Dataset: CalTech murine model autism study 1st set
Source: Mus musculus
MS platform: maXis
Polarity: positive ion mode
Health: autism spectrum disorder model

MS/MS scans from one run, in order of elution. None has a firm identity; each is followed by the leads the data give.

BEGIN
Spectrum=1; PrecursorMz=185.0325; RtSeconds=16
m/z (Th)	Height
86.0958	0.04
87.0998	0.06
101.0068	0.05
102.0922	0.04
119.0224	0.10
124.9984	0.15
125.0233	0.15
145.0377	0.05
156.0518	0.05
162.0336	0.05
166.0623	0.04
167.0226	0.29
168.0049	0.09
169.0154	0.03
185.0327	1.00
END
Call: Tentative composition C5H10KN2O3+. Another ion of the same compound would help confirm this.

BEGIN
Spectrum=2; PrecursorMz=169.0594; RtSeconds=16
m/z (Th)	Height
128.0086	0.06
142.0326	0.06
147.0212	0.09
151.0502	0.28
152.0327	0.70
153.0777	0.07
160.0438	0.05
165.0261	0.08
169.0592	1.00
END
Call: Tentative composition C5H10N2NaO3+. Another ion of the same compound would help confirm this.

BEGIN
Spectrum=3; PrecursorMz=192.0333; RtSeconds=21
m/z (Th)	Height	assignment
88.0404	0.12
100.0217	0.07	C4H6NS+ (C2H4O4 lost)
105.0024	0.05
128.0165	0.05	C5H6NOS+ (CH2O2 + H2O lost)
146.0276	0.90	C5H8NO2S+ (CH2O2 lost)
147.0296	0.06
177.0374	0.08
192.0332	1.00	precursor
END
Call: C6H10NO4S+; most likely C6H9NO4S as [M+H]+. No structure assigned. This scan alone may not settle the call. Estimated probability 0.75.

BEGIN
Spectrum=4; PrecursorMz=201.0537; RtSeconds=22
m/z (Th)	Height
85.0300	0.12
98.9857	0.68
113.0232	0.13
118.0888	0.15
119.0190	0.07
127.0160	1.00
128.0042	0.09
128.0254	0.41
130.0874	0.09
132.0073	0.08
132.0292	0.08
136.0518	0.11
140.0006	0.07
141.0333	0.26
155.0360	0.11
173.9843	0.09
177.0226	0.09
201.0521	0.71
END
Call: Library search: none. Formula: undetermined. Losses from the precursor: C2H4O2 to 141.0333. Low-mass fragments fit 113.0232 C5H5O3+.

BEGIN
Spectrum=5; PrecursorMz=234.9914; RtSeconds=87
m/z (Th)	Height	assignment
98.9761	0.19	C2H5Cl2+ (C7H4O3 lost)
132.9603	0.23	C5H3Cl2+ (C4H6O3 lost)
142.9569	0.07
150.9696	0.49	C5H5Cl2O+ (C4H4O2 lost)
158.0101	0.07
158.9949	0.07
174.9671	0.30
181.0503	0.07
190.9923	0.08
191.9735	0.27	C7H6Cl2O2+•
192.9800	1.00	C7H7Cl2O2+ (C2H2O lost)
193.9882	0.10
195.0175	0.07
206.9993	0.13
207.0235	0.07
209.9836	0.16
210.9906	0.20
225.0310	0.12
END
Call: C9H9Cl2O3+; most likely C9H8Cl2O3 as [M+H]+. No structure assigned. Estimated probability 0.78.

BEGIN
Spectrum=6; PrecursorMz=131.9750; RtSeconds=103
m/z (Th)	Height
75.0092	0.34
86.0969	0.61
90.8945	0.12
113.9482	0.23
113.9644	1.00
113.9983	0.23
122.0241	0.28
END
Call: Tentative composition C3H2NO3S+.

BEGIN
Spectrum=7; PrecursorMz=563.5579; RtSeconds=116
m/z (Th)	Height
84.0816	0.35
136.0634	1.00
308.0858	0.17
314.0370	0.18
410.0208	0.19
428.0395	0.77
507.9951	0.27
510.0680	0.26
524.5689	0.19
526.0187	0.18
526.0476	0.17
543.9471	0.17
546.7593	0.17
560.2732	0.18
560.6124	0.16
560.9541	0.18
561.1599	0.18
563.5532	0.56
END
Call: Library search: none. Formula: undetermined. Low-mass fragments fit 84.0816 C5H10N+.

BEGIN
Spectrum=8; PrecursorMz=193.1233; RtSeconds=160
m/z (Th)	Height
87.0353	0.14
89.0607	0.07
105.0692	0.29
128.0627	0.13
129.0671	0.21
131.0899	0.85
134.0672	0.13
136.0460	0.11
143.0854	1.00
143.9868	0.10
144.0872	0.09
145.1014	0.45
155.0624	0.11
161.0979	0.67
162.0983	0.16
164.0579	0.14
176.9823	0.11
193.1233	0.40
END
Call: Ion formula C12H17O2+; adduct and structure open. This scan alone may not settle the call.

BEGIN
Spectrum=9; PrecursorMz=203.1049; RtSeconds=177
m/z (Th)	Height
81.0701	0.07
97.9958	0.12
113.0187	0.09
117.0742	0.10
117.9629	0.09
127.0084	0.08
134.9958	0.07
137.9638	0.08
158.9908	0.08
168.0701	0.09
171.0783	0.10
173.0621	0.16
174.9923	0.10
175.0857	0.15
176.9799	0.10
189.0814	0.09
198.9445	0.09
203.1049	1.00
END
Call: Tentative composition C11H16NaO2+. Another ion of the same compound would help confirm this.

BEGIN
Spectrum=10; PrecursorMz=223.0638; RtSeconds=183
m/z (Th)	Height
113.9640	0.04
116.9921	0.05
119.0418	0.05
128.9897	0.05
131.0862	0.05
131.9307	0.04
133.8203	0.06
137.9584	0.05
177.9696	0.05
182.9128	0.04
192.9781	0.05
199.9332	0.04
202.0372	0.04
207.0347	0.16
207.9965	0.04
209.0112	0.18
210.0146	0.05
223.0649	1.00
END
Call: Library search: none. Formula: undetermined. Low-mass fragments fit 131.0862 C10H11+.

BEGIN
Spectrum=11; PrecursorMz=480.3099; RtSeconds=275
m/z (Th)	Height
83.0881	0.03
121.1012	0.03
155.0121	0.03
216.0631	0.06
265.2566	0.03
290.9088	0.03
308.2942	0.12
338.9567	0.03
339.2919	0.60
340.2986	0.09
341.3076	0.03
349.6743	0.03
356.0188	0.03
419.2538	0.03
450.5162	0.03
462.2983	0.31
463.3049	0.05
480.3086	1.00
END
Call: Ion formula C23H47NO7P+; adduct and structure open. This scan alone may not settle the call.

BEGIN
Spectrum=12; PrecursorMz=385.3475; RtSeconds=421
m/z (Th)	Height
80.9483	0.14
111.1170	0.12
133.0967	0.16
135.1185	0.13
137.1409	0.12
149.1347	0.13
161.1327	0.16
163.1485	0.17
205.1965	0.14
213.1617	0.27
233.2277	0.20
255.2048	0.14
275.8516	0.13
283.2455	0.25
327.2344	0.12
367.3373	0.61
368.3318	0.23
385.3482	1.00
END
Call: Ion formula C27H45O+; adduct and structure open.

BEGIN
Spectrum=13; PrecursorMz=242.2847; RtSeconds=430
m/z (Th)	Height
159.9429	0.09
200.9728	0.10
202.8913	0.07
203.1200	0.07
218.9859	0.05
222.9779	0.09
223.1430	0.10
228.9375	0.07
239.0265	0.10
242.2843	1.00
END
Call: Tentative composition C16H36N+.

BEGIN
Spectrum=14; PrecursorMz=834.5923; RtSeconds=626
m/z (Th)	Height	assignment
104.1055	0.05	C5H14NO+
145.0640	0.05	C10H9O+
146.1069	0.07
166.0640	0.06	C12H8N+
184.0431	0.05
184.0737	1.00
185.0771	0.07
186.0794	0.06
201.1636	0.05	C15H21+
437.2078	0.04
462.2280	0.04
549.3016	0.05
584.4160	0.04
651.4423	0.05
651.5375	0.13
652.5383	0.08
670.0653	0.05
834.5957	0.34	precursor
END
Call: Tentative composition C46H86NNaO8P+. Another ion of the same compound would help confirm this. Estimated probability 0.62.

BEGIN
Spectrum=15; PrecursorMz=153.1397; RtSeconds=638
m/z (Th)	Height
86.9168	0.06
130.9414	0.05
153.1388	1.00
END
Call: Tentative composition C9H17N2+. This scan alone may not settle the call.
